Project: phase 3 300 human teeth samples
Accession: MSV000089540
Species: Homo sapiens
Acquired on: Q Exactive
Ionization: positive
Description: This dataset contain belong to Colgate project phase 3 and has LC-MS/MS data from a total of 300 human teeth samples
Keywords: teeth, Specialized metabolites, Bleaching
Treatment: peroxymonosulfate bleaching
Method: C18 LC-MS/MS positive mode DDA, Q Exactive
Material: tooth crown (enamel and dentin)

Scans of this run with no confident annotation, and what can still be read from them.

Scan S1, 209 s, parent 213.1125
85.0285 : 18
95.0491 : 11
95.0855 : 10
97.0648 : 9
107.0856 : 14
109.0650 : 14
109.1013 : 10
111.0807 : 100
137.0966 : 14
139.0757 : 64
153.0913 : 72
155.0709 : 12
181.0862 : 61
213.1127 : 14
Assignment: C11H17O4+; most likely C11H16O4 as [M+H]+. No structure assigned. (p = 0.83).
Annotated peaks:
  m/z 85.0285 C4H5O2+
  m/z 95.0491 C6H7O+
  m/z 95.0855 C7H11+
  m/z 97.0648 C6H9O+
  m/z 107.0856 C8H11+
  m/z 109.0650 C7H9O+
  m/z 109.1013 C8H13+
  m/z 111.0807 C7H11O+
  m/z 137.0966 C9H13O+ (C2H4O3 lost)
  m/z 139.0757 C8H11O2+ (C3H6O2 lost)
  m/z 153.0913 C9H13O2+ (C2H4O2 lost)
  m/z 155.0709 C8H11O3+ (C3H6O lost)
  m/z 181.0862 C10H13O3+ (CH4O lost)
  m/z 213.1127 C11H17O4+ (precursor)

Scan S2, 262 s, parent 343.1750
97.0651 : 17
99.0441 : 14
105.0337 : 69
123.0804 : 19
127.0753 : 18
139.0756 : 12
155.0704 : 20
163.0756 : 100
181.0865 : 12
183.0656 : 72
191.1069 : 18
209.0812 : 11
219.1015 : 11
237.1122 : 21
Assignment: Formula candidates: C17H27O7+ 0.65. If C17H27O7+: fragment formulas: 237.1122 C13H17O4+, 209.0812 C11H13O4+, 191.1069 C12H15O2+, 183.0656 C9H11O4+, 181.0865 C10H13O3+, 163.0756 C10H11O2+, 155.0704 C8H11O3+, 139.0756 C8H11O2+, 127.0753 C7H11O2+, 105.0337 C7H5O+, 99.0441 C5H7O2+, 97.0651 C6H9O+.

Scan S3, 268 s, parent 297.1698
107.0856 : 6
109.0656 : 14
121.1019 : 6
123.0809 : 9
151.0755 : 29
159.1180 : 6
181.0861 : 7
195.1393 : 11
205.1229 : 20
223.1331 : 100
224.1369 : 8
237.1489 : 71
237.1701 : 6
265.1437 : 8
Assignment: C16H25O5+; most likely C16H24O5 as [M+H]+. No structure assigned. (p = 0.77).
Annotated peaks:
  m/z 107.0856 C8H11+
  m/z 109.0656 C7H9O+
  m/z 121.1019 C9H13+
  m/z 151.0755 C9H11O2+
  m/z 159.1180 C12H15+
  m/z 181.0861 C10H13O3+
  m/z 195.1393 C12H19O2+
  m/z 205.1229 C13H17O2+ (C3H8O3 lost)
  m/z 223.1331 C13H19O3+ (C3H6O2 lost)
  m/z 237.1489 C14H21O3+ (C2H4O2 lost)
  m/z 265.1437 C15H21O4+ (CH4O lost)

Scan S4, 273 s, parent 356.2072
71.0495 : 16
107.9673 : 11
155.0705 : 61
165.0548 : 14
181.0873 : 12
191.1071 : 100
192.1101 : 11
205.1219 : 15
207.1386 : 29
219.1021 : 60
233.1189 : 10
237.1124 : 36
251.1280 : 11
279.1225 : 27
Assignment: Tentative composition C18H30NO6+. (p = 0.58).
Annotated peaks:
  m/z 71.0495 C4H7O+
  m/z 155.0705 C8H11O3+
  m/z 165.0548 C9H9O3+
  m/z 181.0873 C10H13O3+
  m/z 191.1071 C12H15O2+
  m/z 205.1219 C13H17O2+
  m/z 207.1386 C13H19O2+
  m/z 237.1124 C13H17O4+
  m/z 251.1280 C14H19O4+
  m/z 279.1225 C15H19O5+ (C3H11NO lost)

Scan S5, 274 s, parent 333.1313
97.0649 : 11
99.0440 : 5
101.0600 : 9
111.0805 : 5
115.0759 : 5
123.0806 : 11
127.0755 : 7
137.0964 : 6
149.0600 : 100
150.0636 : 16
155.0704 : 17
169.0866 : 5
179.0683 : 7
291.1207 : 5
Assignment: Tentative composition C16H22NaO6+. (p = 0.81).
Annotated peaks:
  m/z 97.0649 C6H9O+
  m/z 99.0440 C5H7O2+
  m/z 101.0600 C5H9O2+
  m/z 111.0805 C7H11O+
  m/z 115.0759 C6H11O2+
  m/z 127.0755 C7H11O2+
  m/z 137.0964 C9H13O+
  m/z 149.0600 C9H9O2+
  m/z 155.0704 C8H11O3+
  m/z 169.0866 C9H13O3+
  m/z 179.0683 C8H12NaO3+
  m/z 291.1207 C14H20NaO5+ (C2H2O lost)

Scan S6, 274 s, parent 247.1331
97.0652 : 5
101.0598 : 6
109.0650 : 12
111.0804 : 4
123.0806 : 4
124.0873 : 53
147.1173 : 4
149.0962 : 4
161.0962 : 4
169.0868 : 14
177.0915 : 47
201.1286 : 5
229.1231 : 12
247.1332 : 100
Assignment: Ion formula C15H19O3+; adduct and structure open. (p = 0.98).
Chance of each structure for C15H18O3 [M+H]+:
  enokipodin B, CC1=CC(=O)C(C2(C)CCC(=O)C2(C)C)=CC1=O, p=11%
  chiloscypha-2,7,9-trione, C=C(C)C(=O)C1CC(=O)C2=CC(=O)CC(C)C21C, p=3%
  CC1=CC(=O)CC(C)CC(=O)c2c(C)coc2C1, p=3%
  none of these, p=83%
Annotated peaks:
  m/z 97.0652 C6H9O+
  m/z 101.0598 C5H9O2+
  m/z 109.0650 C7H9O+
  m/z 111.0804 C7H11O+
  m/z 147.1173 C11H15+
  m/z 149.0962 C10H13O+ (C5H6O2 lost)
  m/z 161.0962 C11H13O+ (C4H6O2 lost)
  m/z 169.0868 C9H13O3+ (C6H6 lost)
  m/z 177.0915 C11H13O2+ (C4H6O lost)
  m/z 201.1286 C14H17O+ (CH2O2 lost)
  m/z 229.1231 C15H17O2+ (H2O lost)
  m/z 247.1332 C15H19O3+ (precursor)

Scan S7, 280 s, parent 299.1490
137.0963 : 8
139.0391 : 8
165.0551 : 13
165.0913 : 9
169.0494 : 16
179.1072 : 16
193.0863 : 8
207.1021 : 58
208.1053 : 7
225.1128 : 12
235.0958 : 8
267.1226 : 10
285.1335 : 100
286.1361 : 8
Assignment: Tentative composition C15H23O6+. (p = 0.81).
Annotated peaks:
  m/z 137.0963 C9H13O+
  m/z 139.0391 C7H7O3+
  m/z 165.0551 C9H9O3+
  m/z 165.0913 C10H13O2+
  m/z 169.0494 C8H9O4+
  m/z 179.1072 C11H15O2+
  m/z 193.0863 C11H13O3+
  m/z 207.1021 C12H15O3+ (C3H8O3 lost)
  m/z 225.1128 C12H17O4+ (C3H6O2 lost)
  m/z 267.1226 C14H19O5+ (CH4O lost)
  m/z 285.1335 C14H21O6+ (CH2 lost)

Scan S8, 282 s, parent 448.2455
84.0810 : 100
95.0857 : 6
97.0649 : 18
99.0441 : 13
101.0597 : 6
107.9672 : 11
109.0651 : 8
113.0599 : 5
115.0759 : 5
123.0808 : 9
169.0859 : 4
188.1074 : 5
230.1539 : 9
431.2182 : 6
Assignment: Formula candidates: C23H34N3O6+ 0.75. The first would be C23H33N3O6 as [M+H]+. If C23H34N3O6+: fragments: 431.2182 C23H31N2O6+, 230.1539 C15H20NO+, 188.1074 C12H14NO+, 169.0859 C9H13O3+, 115.0759 C6H11O2+, 113.0599 C6H9O2+, 109.0651 C7H9O+, 101.0597 C5H9O2+, 99.0441 C5H7O2+, 97.0649 C6H9O+, 95.0857 C7H11+, 84.0810 C5H10N+.

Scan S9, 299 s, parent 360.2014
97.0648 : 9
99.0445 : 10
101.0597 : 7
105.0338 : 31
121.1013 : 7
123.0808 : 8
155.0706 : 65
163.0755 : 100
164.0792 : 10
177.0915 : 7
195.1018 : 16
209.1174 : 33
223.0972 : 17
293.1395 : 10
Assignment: Low-mass fragments fit 155.0706 C8H11O3+, 121.1013 C9H13+, 101.0597 C5H9O2+, 99.0445 C5H7O2+, 97.0648 C6H9O+. Formula candidates: C17H30NO7+ 0.35.

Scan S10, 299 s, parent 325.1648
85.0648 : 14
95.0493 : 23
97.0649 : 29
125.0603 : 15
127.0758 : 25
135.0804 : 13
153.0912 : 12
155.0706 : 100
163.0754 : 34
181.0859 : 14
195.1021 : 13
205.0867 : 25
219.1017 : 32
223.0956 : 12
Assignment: Tentative composition C17H25O6+. (p = 0.64).
Annotated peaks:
  m/z 85.0648 C5H9O+
  m/z 95.0493 C6H7O+
  m/z 97.0649 C6H9O+
  m/z 125.0603 C7H9O2+
  m/z 127.0758 C7H11O2+
  m/z 135.0804 C9H11O+
  m/z 153.0912 C9H13O2+
  m/z 155.0706 C8H11O3+
  m/z 163.0754 C10H11O2+
  m/z 181.0859 C10H13O3+
  m/z 195.1021 C11H15O3+
  m/z 205.0867 C12H13O3+
  m/z 219.1017 C13H15O3+

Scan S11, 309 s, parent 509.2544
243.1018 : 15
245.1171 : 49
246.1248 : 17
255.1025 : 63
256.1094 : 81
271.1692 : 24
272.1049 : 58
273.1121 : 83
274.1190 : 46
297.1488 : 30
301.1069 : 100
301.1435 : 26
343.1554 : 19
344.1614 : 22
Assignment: Tentative composition C30H37O7+. (p = 0.57).
Annotated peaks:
  m/z 243.1018 C15H15O3+
  m/z 245.1171 C15H17O3+
  m/z 246.1248 C15H18O3+•
  m/z 255.1025 C16H15O3+
  m/z 256.1094 C16H16O3+•
  m/z 271.1692 C18H23O2+
  m/z 272.1049 C16H16O4+•
  m/z 273.1121 C16H17O4+
  m/z 297.1488 C19H21O3+
  m/z 301.1069 C17H17O5+
  m/z 301.1435 C18H21O4+
  m/z 343.1554 C20H23O5+
  m/z 344.1614 C20H24O5+•

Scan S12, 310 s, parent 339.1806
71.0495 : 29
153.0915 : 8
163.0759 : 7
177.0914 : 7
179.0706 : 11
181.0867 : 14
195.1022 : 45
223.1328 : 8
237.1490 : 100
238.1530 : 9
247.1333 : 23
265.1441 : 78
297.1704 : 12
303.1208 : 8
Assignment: Tentative composition C18H27O6+. (p = 0.90).
Annotated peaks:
  m/z 71.0495 C4H7O+
  m/z 153.0915 C9H13O2+
  m/z 163.0759 C10H11O2+
  m/z 177.0914 C11H13O2+
  m/z 179.0706 C10H11O3+
  m/z 181.0867 C10H13O3+
  m/z 195.1022 C11H15O3+
  m/z 223.1328 C13H19O3+
  m/z 237.1490 C14H21O3+
  m/z 247.1333 C15H19O3+ (C3H8O3 lost)
  m/z 265.1441 C15H21O4+ (C3H6O2 lost)
  m/z 297.1704 C16H25O5+ (C2H2O lost)

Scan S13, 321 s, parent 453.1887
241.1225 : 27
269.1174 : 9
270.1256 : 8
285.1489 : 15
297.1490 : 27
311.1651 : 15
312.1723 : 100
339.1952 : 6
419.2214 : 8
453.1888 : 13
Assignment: Formula candidates: C24H30NaO7+ 0.25; C22H33N2O4S2+ 0.13.

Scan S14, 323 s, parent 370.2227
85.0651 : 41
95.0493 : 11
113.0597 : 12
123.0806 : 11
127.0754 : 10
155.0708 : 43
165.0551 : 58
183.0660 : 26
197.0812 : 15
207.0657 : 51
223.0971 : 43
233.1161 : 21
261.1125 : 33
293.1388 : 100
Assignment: Tentative composition C19H32NO6+. (p = 0.71).
Annotated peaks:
  m/z 85.0651 C5H9O+
  m/z 95.0493 C6H7O+
  m/z 113.0597 C6H9O2+
  m/z 127.0754 C7H11O2+
  m/z 155.0708 C8H11O3+
  m/z 165.0551 C9H9O3+
  m/z 183.0660 C9H11O4+
  m/z 197.0812 C10H13O4+
  m/z 223.0971 C12H15O4+
  m/z 293.1388 C16H21O5+ (C3H11NO lost)

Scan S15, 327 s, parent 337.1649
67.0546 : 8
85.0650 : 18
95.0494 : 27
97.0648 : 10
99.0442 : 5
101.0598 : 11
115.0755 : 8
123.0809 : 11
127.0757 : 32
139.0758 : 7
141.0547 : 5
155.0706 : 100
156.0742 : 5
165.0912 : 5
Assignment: C18H25O6+; most likely C18H24O6 as [M+H]+. No structure assigned. (p = 0.78).
Annotated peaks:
  m/z 67.0546 C5H7+
  m/z 85.0650 C5H9O+
  m/z 95.0494 C6H7O+
  m/z 97.0648 C6H9O+
  m/z 99.0442 C5H7O2+
  m/z 101.0598 C5H9O2+
  m/z 115.0755 C6H11O2+
  m/z 127.0757 C7H11O2+
  m/z 139.0758 C8H11O2+
  m/z 141.0547 C7H9O3+
  m/z 155.0706 C8H11O3+
  m/z 165.0912 C10H13O2+

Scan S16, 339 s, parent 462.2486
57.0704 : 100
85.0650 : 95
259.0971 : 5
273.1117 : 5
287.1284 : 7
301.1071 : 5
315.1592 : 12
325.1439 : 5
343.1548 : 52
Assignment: Tentative composition C25H36NO7+. (p = 0.52).
Annotated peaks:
  m/z 57.0704 C4H9+
  m/z 85.0650 C5H9O+
  m/z 259.0971 C15H15O4+
  m/z 287.1284 C17H19O4+
  m/z 301.1071 C17H17O5+
  m/z 315.1592 C19H23O4+
  m/z 343.1548 C20H23O5+

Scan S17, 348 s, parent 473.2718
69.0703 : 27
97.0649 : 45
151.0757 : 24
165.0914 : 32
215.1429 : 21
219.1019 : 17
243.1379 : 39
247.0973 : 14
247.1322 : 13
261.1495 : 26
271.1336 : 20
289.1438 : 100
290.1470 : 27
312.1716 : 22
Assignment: Low-mass fragments fit 151.0757 C9H11O2+, 97.0649 C6H9O+, 69.0703 C5H9+.

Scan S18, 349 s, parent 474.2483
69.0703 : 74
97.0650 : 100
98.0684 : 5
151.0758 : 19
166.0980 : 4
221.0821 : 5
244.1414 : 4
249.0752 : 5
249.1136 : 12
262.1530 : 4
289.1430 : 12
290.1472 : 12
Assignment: Low-mass fragments fit 151.0758 C9H11O2+, 97.0650 C6H9O+, 69.0703 C5H9+.

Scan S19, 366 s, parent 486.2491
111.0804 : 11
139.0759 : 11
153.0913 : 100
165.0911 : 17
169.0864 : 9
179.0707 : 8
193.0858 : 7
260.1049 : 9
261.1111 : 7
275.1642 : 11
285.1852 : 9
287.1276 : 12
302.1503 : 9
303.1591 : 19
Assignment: Tentative composition C27H36NO7+. (p = 0.78).
Annotated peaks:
  m/z 111.0804 C7H11O+
  m/z 139.0759 C8H11O2+
  m/z 153.0913 C9H13O2+
  m/z 165.0911 C10H13O2+
  m/z 169.0864 C9H13O3+
  m/z 179.0707 C10H11O3+
  m/z 193.0858 C11H13O3+
  m/z 275.1642 C17H23O3+
  m/z 285.1852 C19H25O2+
  m/z 287.1276 C17H19O4+
  m/z 303.1591 C18H23O4+

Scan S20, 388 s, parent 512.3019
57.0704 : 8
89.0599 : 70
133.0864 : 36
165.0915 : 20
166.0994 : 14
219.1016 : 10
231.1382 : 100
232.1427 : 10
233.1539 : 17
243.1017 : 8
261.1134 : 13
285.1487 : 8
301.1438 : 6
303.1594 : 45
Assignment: Formula candidates: C30H42NO6+ 0.84. If C30H42NO6+: fragments: 303.1594 C18H23O4+, 301.1438 C18H21O4+, 285.1487 C18H21O3+, 261.1134 C15H17O4+, 243.1017 C15H15O3+, 233.1539 C15H21O2+, 231.1382 C15H19O2+, 219.1016 C13H15O3+, 165.0915 C10H13O2+, 57.0704 C4H9+.

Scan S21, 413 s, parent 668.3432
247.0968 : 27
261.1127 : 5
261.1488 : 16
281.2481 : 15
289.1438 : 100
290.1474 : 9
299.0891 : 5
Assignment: Not annotated.

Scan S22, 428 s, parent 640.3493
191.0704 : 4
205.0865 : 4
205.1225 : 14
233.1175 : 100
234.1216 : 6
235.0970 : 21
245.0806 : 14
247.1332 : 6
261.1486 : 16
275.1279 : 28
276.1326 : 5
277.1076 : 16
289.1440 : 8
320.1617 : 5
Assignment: Tentative composition C36H50NO9+. (p = 0.42).
Annotated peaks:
  m/z 191.0704 C11H11O3+
  m/z 205.0865 C12H13O3+
  m/z 205.1225 C13H17O2+
  m/z 233.1175 C14H17O3+
  m/z 235.0970 C13H15O4+
  m/z 245.0806 C14H13O4+
  m/z 247.1332 C15H19O3+
  m/z 261.1486 C16H21O3+
  m/z 275.1279 C16H19O4+
  m/z 277.1076 C15H17O5+
  m/z 289.1440 C17H21O4+

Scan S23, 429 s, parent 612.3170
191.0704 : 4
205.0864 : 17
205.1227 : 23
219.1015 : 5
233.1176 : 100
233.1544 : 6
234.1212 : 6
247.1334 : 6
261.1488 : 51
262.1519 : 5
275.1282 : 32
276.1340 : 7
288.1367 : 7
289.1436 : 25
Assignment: No annotation.
